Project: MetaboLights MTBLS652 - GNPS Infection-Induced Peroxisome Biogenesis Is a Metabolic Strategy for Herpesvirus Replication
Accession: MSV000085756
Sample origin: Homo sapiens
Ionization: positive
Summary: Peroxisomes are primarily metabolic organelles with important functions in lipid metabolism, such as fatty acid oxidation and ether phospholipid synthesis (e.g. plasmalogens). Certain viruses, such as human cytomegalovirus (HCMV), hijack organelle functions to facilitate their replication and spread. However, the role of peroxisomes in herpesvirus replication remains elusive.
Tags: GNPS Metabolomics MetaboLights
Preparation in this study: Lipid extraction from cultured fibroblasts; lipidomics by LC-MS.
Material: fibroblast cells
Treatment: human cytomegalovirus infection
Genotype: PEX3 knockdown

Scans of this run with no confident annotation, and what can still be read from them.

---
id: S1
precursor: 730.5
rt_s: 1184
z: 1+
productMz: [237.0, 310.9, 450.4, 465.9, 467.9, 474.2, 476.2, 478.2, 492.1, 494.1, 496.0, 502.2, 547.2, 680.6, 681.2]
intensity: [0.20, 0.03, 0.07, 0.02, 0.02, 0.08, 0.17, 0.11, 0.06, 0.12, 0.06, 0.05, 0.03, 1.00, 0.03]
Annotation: Best ion formula, uncertain: C40H77NO8P+. A better scan would help confirm this.

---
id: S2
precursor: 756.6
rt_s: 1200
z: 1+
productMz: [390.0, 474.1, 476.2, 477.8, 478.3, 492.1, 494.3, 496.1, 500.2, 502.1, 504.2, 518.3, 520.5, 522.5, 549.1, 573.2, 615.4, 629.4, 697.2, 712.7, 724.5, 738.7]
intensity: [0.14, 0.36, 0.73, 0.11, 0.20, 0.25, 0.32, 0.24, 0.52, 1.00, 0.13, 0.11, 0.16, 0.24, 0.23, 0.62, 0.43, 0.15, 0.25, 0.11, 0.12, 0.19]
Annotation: Best ion formula, uncertain: C42H79NO8P+.

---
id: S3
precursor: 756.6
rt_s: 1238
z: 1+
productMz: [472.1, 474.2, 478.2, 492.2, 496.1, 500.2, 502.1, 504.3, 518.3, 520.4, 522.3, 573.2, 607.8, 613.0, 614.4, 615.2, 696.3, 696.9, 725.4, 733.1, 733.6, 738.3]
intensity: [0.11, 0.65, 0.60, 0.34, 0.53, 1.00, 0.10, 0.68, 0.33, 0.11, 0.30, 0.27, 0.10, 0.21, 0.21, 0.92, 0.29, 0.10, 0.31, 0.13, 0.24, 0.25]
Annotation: Best ion formula, uncertain: C42H79NO8P+. A better scan would help confirm this.

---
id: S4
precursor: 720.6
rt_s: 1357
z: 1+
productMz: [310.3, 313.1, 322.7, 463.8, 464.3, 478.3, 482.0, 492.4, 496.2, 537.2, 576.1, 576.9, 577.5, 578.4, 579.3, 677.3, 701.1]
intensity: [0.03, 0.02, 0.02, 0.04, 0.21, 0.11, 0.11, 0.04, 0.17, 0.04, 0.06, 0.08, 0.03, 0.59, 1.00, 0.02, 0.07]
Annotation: Best ion formula, uncertain: C39H79NO8P+.

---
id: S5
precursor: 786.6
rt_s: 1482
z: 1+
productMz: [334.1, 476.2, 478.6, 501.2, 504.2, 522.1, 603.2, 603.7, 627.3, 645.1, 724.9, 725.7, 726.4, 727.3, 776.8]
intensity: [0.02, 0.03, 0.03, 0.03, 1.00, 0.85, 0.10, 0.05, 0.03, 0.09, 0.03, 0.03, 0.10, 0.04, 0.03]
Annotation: Best ion formula, uncertain: C44H85NO8P+. A better scan would help confirm this.

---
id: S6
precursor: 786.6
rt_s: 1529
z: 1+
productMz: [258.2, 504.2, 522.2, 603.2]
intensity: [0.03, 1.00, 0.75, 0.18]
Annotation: Best ion formula, uncertain: C44H85NO8P+. A better scan would help confirm this.

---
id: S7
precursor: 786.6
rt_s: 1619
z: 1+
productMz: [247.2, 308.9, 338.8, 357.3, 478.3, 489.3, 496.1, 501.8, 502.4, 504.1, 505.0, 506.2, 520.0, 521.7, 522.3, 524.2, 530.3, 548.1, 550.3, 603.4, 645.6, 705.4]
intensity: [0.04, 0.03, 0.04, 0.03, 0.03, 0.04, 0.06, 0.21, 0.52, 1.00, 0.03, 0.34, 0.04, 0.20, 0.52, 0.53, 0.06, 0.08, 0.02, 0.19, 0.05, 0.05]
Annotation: Best ion formula, uncertain: C44H85NO8P+.

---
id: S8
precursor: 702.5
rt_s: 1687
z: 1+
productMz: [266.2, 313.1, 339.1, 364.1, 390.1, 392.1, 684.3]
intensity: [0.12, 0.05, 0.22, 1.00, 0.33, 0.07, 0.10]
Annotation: Best ion formula, uncertain: C39H77NO7P+.

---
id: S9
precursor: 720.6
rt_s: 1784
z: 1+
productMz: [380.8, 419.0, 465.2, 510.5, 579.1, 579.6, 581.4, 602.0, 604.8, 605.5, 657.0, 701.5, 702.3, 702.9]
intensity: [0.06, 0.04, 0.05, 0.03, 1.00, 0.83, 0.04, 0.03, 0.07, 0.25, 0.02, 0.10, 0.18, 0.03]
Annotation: Best ion formula, uncertain: C39H79NO8P+.

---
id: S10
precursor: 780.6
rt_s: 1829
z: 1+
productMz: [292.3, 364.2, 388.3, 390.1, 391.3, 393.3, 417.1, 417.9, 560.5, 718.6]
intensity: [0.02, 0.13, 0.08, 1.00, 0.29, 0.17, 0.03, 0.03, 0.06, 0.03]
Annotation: Best ion formula, uncertain: C45H83NO7P+.

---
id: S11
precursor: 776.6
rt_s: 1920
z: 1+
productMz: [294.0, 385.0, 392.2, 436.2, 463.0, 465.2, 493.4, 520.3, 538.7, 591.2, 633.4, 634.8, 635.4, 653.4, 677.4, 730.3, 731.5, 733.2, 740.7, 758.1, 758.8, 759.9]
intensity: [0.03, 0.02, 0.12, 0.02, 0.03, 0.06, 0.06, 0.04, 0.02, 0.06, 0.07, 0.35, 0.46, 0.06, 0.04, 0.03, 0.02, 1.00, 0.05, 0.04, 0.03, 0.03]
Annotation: Best ion formula, uncertain: C43H87NO8P+. A better scan would help confirm this.

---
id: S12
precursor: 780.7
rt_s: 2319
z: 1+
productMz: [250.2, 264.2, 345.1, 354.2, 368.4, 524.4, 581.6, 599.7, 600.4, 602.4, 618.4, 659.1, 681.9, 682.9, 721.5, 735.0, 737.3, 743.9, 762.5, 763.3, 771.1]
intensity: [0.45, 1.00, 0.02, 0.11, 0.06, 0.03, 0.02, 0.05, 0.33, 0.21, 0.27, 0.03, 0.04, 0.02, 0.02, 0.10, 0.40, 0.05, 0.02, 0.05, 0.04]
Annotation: Best ion formula, uncertain: C47H90NO7+. A better scan would help confirm this.

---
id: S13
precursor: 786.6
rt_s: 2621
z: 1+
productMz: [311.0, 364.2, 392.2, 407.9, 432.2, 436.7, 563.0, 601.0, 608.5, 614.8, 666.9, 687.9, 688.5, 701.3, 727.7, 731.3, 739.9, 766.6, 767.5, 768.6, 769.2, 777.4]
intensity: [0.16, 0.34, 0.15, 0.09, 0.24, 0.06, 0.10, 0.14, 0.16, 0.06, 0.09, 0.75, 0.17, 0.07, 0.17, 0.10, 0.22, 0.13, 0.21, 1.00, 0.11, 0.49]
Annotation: Best ion formula, uncertain: C44H85NO8P+.

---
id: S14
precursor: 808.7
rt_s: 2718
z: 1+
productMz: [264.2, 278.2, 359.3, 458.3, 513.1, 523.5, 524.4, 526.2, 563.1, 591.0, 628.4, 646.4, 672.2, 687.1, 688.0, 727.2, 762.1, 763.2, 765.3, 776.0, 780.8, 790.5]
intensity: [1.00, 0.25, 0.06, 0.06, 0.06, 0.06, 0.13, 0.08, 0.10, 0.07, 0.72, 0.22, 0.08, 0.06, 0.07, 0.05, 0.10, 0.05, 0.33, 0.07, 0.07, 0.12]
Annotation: Best ion formula, uncertain: C49H94NO7+. A better scan would help confirm this.

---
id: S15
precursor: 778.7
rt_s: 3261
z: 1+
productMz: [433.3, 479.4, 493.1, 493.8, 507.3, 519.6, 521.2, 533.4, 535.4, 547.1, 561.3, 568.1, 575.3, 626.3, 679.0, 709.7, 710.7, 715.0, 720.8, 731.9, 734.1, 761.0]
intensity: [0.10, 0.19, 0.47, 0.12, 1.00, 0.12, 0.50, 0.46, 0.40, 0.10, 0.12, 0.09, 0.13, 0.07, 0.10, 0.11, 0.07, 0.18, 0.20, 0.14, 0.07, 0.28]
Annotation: Best ion formula, uncertain: C48H92NO6+. A better scan would help confirm this.
